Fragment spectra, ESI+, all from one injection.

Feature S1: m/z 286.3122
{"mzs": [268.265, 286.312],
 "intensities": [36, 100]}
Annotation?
Tentative composition C18H40NO+. This scan alone may not settle the call. RT = 544 s

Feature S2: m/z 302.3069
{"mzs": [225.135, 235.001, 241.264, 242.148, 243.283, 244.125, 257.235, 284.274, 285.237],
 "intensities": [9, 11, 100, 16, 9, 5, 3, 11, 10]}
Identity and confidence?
Composition C18H40NO2+; not identified further. Some main peaks are unassigned, so the spectrum may be mixed. RT = 677 s

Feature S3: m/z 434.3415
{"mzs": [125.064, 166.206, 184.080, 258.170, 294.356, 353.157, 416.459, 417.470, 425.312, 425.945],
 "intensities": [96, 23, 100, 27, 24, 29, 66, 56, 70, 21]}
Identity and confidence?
Tentative composition C23H49NO4P+. Some main peaks are unassigned, so the spectrum may be mixed. RT = 483 s

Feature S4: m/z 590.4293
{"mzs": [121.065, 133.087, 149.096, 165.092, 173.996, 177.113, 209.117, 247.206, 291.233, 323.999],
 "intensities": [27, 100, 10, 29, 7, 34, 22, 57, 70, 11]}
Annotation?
Assigned ions: 291.233 C19H31O2+, 247.206 C17H27O+. Tentatively CCCCCCCCCc1ccc(OCCOCCOCCOCCOCCOCCOCCOCCO)cc1 or a related isomer (C31H56O9, [M+NH4]+). (p = 0.52). RT = 776 s.
Structure candidates for C31H56O9 [M+NH4]+, most likely first: 33% CCCCCCCCCc1ccc(OCCOCCOCCOCCOCCOCCOCCOCCO)cc1; 4% CCC(C)CCC(CC)c1ccc(OCCOCCOCCOCCOCCOCCOCCOCCO)cc1; 4% CCCCCCC(C)(C)c1ccc(OCCOCCOCCOCCOCCOCCOCCOCCO)cc1; 3% CCCCC(CCCC)c1ccc(OCCOCCOCCOCCOCCOCCOCCOCCO)cc1; 56% not listed

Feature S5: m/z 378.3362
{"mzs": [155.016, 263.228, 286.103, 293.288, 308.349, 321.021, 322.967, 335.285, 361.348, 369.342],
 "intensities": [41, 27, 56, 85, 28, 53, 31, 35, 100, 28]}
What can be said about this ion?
Tentative composition C22H45NNaO2+. This ion alone may not settle the call. Some main peaks are unassigned, so the spectrum may be mixed. RT = 572 s

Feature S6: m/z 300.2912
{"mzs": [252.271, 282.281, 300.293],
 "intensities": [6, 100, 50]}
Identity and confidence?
Losses from the precursor: H2O to 282.281. Tentatively the lipid SPB 18:1;O2 (C18H37NO2, [M+H]+). (p = 0.52). RT = 511 s

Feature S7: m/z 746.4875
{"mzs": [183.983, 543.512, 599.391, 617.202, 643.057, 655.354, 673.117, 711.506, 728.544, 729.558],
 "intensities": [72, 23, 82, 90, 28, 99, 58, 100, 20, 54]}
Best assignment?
Tentative composition C42H68NO10+. Some main peaks are unassigned, so the spectrum may be mixed. RT = 481 s

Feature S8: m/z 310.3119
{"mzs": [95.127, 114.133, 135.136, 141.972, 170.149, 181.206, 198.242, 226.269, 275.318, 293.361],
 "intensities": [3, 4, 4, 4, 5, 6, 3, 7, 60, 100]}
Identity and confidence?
Composition C20H40NO+; not identified further. This scan alone may not settle the call. Some main peaks are unassigned, so the spectrum may be mixed. RT = 728 s

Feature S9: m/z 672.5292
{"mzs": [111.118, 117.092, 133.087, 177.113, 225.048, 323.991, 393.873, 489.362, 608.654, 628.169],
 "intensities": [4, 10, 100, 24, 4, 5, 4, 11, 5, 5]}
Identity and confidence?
Fragments: 177.113 C8H17O4+, 133.087 C6H13O3+, 117.092 C6H13O2+, 111.118 C8H15+. Tentatively CCCCCCCCCCCCCCOCCOCCOCCOCCOCCOCCOCCOCCOCCOCCO or a related isomer (C34H70O11, [M+NH4]+). Likely class: Organooxygen compounds. (p = 0.52). RT = 514 s.
Structure candidates for C34H70O11 [M+NH4]+, most likely first: 47% CCCCCCCCCCCCCCOCCOCCOCCOCCOCCOCCOCCOCCOCCOCCO; 53% not listed

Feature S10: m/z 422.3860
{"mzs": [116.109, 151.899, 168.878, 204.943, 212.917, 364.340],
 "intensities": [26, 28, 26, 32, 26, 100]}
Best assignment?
Tentative composition C23H52NO5+. This scan alone may not settle the call. RT = 632 s

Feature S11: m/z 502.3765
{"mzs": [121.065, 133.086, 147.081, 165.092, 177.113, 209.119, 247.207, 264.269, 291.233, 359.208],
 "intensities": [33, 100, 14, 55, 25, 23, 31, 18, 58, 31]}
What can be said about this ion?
Fragments: 359.208 C18H31O7+, 247.207 C17H27O+, 165.092 C10H13O2+, 121.065 C8H9O+. Tentatively CCCCCCCCCc1ccc(OCCOCCOCCOCCOCCOCCO)cc1 or a related isomer (C27H48O7, [M+NH4]+). (p = 0.51). RT = 532 s.
Structure candidates for C27H48O7 [M+NH4]+, most likely first: 37% CCCCCCCCCc1ccc(OCCOCCOCCOCCOCCOCCO)cc1; 29% CCCCCCC(C)(C)c1ccc(OCCOCCOCCOCCOCCOCCO)cc1; 4% CCC(C)CCC(CC)c1ccc(OCCOCCOCCOCCOCCOCCO)cc1; 30% not listed

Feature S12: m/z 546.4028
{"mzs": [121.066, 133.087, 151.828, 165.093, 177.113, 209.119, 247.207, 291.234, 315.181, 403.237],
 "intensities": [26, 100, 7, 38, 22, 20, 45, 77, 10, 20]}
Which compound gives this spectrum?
Fragments: 291.234 C19H31O2+, 247.207 C17H27O+, 165.093 C10H13O2+. Tentatively CCCCCCCCCc1ccc(OCCOCCOCCOCCOCCOCCOCCO)cc1 or a related isomer (C29H52O8, [M+NH4]+). (p = 0.51). RT = 600 s.
Structure candidates for C29H52O8 [M+NH4]+, most likely first: 21% CCCCCCCCCc1ccc(OCCOCCOCCOCCOCCOCCOCCO)cc1; 17% CCCCCCC(C)(C)c1ccc(OCCOCCOCCOCCOCCOCCOCCO)cc1; 62% not listed

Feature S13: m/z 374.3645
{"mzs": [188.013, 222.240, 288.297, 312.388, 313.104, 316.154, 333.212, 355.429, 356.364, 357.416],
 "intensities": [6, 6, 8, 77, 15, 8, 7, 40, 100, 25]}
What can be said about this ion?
Tentative composition C22H48NO3+. Some main peaks are unassigned, so the spectrum may be mixed. RT = 552 s

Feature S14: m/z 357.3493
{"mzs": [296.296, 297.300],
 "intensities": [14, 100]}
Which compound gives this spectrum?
Composition C21H45N2O2+; not identified further. This scan alone may not settle the call. RT = 486 s

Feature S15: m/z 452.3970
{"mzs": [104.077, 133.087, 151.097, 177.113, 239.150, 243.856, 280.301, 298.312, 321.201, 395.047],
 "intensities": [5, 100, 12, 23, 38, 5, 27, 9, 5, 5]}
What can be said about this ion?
Fragment formulas: 239.150 C10H23O6+, 151.097 C6H15O4+. Tentatively CCCCCCCCCCCCCCOCCOCCOCCOCCOCCO or a related isomer (C24H50O6, [M+NH4]+). (p = 0.69). RT = 558 s.
Structure candidates for C24H50O6 [M+NH4]+, most likely first: 69% CCCCCCCCCCCCCCOCCOCCOCCOCCOCCO; 31% not listed

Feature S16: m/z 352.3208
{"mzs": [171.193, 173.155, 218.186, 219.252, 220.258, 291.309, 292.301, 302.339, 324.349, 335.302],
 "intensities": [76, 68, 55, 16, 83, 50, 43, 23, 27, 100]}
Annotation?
Losses from the precursor: C2H4O2 to 292.301. Tentative composition C20H43NNaO2+. This ion alone may not settle the call. Some main peaks are unassigned, so the spectrum may be mixed. RT = 540 s

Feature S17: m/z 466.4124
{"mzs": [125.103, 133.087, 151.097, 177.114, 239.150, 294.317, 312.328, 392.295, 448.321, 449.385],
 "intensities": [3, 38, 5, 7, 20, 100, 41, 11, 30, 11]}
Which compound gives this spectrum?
Tentative composition C25H56NO6+. Some main peaks are unassigned, so the spectrum may be mixed. RT = 616 s

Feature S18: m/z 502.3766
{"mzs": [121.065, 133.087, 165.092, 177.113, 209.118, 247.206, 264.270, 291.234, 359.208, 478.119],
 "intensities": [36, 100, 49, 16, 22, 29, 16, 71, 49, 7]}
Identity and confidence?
Assigned ions: 359.208 C18H31O7+, 165.092 C10H13O2+, 121.065 C8H9O+. Tentatively CCCCCCCCCc1ccc(OCCOCCOCCOCCOCCOCCO)cc1 or a related isomer (C27H48O7, [M+NH4]+). Likely class: Benzene and substituted derivatives. (p = 0.51). RT = 612 s.
Structure candidates for C27H48O7 [M+NH4]+, most likely first: 37% CCCCCCCCCc1ccc(OCCOCCOCCOCCOCCOCCO)cc1; 29% CCCCCCC(C)(C)c1ccc(OCCOCCOCCOCCOCCOCCO)cc1; 4% CCC(C)CCC(CC)c1ccc(OCCOCCOCCOCCOCCOCCO)cc1; 30% not listed

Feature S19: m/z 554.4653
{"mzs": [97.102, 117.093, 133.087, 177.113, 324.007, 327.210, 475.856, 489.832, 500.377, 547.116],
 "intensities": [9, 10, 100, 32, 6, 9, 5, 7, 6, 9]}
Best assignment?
Ion C29H64NO8+, likely [M+NH4]+ of C29H60O8; structure open. Likely class: Organooxygen compounds. This scan alone may not settle the call. (p = 0.93). RT = 592 s.
Structure candidates for C29H60O8 [M+NH4]+, most likely first: 49% CCCCCCCCCCCCCCCOCCOCCOCCOCCOCCOCCOCCO; 51% not listed

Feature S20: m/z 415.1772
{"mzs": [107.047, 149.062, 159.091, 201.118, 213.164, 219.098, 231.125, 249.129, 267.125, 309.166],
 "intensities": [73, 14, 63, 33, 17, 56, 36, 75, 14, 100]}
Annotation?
Assigned ions: 267.125 C14H19O5+, 249.129 C18H17O+, 231.125 C11H19O5+, 213.164 C16H21+. Tentative composition C23H27O7+. Some main peaks are unassigned, so the spectrum may be mixed. RT = 791 s

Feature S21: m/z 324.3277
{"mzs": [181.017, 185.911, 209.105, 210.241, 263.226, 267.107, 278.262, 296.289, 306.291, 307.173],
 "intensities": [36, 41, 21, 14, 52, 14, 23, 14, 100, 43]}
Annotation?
Tentative composition C21H42NO+. This scan alone may not settle the call. Some main peaks are unassigned, so the spectrum may be mixed. RT = 599 s

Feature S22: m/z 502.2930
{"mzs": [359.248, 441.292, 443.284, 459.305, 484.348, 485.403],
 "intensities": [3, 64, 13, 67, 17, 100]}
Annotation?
Composition C23H46NNaO7P+; not identified further. This ion alone may not settle the call. Some main peaks are unassigned, so the spectrum may be mixed. RT = 493 s

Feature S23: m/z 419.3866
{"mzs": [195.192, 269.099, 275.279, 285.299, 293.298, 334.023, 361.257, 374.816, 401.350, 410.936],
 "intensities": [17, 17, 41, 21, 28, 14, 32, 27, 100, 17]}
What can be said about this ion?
Tentative composition C23H51N2O4+. This ion alone may not settle the call. Some main peaks are unassigned, so the spectrum may be mixed. RT = 652 s

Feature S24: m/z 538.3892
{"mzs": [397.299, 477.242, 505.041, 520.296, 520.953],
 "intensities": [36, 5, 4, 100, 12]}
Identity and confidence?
Tentative composition C27H57NO7P+. Some main peaks are unassigned, so the spectrum may be mixed. RT = 839 s

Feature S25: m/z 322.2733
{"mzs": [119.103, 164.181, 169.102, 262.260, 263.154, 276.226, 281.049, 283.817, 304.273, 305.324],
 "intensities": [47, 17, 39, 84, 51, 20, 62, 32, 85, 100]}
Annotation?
Composition C18H37NNaO2+; not identified further. This ion alone may not settle the call. Some main peaks are unassigned, so the spectrum may be mixed. RT = 513 s

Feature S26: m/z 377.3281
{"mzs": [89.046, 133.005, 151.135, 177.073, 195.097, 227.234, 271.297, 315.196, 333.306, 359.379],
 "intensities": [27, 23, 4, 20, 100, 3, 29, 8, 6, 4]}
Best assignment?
Composition C21H45O5+; not identified further. This scan alone may not settle the call. Some main peaks are unassigned, so the spectrum may be mixed. RT = 521 s

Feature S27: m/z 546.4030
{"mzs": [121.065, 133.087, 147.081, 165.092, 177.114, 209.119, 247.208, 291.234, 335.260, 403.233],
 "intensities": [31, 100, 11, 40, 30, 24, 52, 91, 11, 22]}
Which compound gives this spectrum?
Peaks explained: 291.234 C19H31O2+, 247.208 C17H27O+, 165.092 C10H13O2+, 121.065 C8H9O+. Tentatively CCCCCCCCCc1ccc(OCCOCCOCCOCCOCCOCCOCCO)cc1 or a related isomer (C29H52O8, [M+NH4]+). (p = 0.51). RT = 774 s.
Structure candidates for C29H52O8 [M+NH4]+, most likely first: 21% CCCCCCCCCc1ccc(OCCOCCOCCOCCOCCOCCOCCO)cc1; 17% CCCCCCC(C)(C)c1ccc(OCCOCCOCCOCCOCCOCCOCCO)cc1; 62% not listed

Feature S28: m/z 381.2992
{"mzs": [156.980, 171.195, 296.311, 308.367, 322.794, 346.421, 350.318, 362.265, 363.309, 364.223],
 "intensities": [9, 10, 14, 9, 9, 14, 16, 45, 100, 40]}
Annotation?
Tentative composition C21H42NaO4+. This ion alone may not settle the call. Some main peaks are unassigned, so the spectrum may be mixed. RT = 719 s

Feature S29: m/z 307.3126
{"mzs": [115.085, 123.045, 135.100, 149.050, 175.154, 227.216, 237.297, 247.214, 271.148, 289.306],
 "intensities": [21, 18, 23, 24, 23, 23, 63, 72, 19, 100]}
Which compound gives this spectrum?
Tentative composition C20H39N2+. This scan alone may not settle the call. Some main peaks are unassigned, so the spectrum may be mixed. RT = 531 s

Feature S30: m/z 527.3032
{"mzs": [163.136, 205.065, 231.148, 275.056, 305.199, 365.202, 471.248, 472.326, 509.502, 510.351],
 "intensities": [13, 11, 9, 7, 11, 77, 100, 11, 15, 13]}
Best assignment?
Tentative composition C31H43O7+. This scan alone may not settle the call. Some main peaks are unassigned, so the spectrum may be mixed. RT = 498 s

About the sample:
Species: Homo sapiens
Mass spectrometer: LTQ Orbitrap Velos
Preparation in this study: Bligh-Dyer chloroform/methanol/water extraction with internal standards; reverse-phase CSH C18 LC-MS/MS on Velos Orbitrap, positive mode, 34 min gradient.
Treatment: viral protein NSP11 plasmid
Material: cells
Strain: HEK293T
Time: 48 h
Data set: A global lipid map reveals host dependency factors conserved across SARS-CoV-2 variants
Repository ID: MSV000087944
